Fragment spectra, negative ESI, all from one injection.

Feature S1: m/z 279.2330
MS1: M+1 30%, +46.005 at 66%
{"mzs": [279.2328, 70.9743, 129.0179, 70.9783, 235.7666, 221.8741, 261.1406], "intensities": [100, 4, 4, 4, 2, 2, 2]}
Tentative composition C18H31O2-. Eluted at 4.7 min. CE 21.5.

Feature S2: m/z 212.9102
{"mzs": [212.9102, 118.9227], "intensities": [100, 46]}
Likely inorganic or metal-containing ion. Estimated probability 0.80. Eluted at 4.7 min. CE 21.5.

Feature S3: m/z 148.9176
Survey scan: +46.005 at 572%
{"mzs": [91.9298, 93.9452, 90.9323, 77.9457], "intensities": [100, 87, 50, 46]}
Likely inorganic or metal-containing ion. Estimated probability 0.65. Eluted at 4.7 min. CE 21.5.

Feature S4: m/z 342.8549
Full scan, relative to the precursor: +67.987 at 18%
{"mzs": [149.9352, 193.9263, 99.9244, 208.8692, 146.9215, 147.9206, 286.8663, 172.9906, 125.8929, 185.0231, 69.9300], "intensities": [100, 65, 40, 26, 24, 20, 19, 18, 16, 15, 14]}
Likely inorganic or metal-containing ion. Estimated probability 0.80. Eluted at 4.7 min. CE 21.5.

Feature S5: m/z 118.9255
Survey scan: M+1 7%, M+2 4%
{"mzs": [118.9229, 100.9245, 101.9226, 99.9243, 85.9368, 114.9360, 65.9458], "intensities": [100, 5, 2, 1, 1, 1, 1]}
Likely inorganic or metal-containing ion. Estimated probability 0.80. Eluted at 4.7 min. CE 21.5.

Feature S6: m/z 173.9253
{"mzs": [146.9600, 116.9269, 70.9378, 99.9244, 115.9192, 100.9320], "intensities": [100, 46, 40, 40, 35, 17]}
Likely inorganic or metal-containing ion. Estimated probability 0.80. Eluted at 4.7 min. CE 21.5.

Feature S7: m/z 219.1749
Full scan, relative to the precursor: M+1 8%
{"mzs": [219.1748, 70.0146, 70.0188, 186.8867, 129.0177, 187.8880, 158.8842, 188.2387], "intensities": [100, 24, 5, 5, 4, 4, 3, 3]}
The ion is C15H23O-. May be an in-source fragment. Eluted at 4.7 min. CE 21.5.

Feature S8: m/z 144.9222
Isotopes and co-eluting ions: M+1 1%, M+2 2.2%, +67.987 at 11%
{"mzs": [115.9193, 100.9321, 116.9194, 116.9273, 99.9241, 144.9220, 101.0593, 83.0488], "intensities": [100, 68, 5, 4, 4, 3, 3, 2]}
Likely inorganic or metal-containing ion. Estimated probability 0.80. Eluted at 4.7 min. CE 21.5.

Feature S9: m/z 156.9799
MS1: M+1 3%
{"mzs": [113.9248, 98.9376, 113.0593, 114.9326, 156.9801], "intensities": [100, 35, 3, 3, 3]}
Likely inorganic or metal-containing ion. Estimated probability 0.80. Eluted at 4.7 min. CE 21.5.

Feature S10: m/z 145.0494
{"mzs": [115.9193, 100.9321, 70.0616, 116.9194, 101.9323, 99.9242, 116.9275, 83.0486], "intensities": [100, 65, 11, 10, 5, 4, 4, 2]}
Likely inorganic or metal-containing ion. Estimated probability 0.80. The spectrum may be mixed. Eluted at 4.8 min. CE 21.5.

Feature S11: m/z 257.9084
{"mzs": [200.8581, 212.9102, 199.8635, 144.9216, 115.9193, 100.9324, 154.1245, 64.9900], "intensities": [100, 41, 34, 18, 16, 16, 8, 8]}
Likely inorganic or metal-containing ion. Estimated probability 0.80. Eluted at 4.8 min. CE 21.5.

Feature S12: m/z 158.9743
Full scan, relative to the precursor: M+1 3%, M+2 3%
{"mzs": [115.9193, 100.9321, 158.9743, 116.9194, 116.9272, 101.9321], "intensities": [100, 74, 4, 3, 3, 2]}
Likely inorganic or metal-containing ion. Estimated probability 0.80. Eluted at 4.8 min. CE 21.5.

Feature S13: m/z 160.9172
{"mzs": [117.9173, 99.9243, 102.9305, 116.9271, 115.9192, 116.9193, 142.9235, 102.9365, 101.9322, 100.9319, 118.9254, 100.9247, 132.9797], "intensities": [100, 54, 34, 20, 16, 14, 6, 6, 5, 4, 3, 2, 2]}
Likely inorganic or metal-containing ion. Estimated probability 0.80. The spectrum may be mixed. Eluted at 4.8 min. CE 21.5.

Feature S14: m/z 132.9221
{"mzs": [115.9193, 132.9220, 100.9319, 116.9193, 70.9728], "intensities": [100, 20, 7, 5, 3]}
Likely inorganic or metal-containing ion. A better scan would help confirm this. Estimated probability 0.75. Eluted at 4.8 min. CE 21.5.

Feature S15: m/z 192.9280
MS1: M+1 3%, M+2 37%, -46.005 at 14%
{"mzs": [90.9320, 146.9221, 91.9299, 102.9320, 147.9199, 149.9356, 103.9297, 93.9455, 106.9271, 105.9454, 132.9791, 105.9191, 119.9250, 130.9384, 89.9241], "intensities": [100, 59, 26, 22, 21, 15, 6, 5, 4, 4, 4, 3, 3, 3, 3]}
Likely inorganic or metal-containing ion. Estimated probability 0.80. Eluted at 4.8 min. CE 21.5.

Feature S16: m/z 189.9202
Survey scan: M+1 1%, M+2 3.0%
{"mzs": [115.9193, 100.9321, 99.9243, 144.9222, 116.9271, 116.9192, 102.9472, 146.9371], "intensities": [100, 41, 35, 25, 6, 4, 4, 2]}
Likely inorganic or metal-containing ion. Estimated probability 0.80. Eluted at 4.8 min. CE 21.5.

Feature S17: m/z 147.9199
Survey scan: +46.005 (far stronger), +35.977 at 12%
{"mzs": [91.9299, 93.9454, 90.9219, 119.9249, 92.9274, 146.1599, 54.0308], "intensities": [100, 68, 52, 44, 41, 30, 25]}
Likely inorganic or metal-containing ion. Estimated probability 0.80. Eluted at 4.8 min. CE 21.5.

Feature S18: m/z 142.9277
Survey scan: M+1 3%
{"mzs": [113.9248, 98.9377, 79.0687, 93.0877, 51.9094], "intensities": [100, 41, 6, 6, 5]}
Likely inorganic or metal-containing ion. Estimated probability 0.65. Eluted at 4.8 min. CE 21.5.

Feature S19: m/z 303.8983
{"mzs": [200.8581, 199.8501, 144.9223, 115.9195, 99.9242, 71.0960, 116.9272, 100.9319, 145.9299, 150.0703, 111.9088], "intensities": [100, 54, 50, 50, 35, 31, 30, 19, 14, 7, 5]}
Likely inorganic or metal-containing ion. Estimated probability 0.80. Eluted at 4.8 min. CE 21.5.

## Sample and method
Sample origin: Solanum lycopersicum
MS platform: Thermo Q Exactive Plus Orbitrap
Preparation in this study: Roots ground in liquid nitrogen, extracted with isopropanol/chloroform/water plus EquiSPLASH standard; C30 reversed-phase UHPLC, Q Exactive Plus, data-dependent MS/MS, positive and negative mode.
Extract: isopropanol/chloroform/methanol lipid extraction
Strain: Moneymaker
Treatment: hypoxia (48 h waterlogging)
Method: C30 reversed phase, negative mode
Material: roots
Project: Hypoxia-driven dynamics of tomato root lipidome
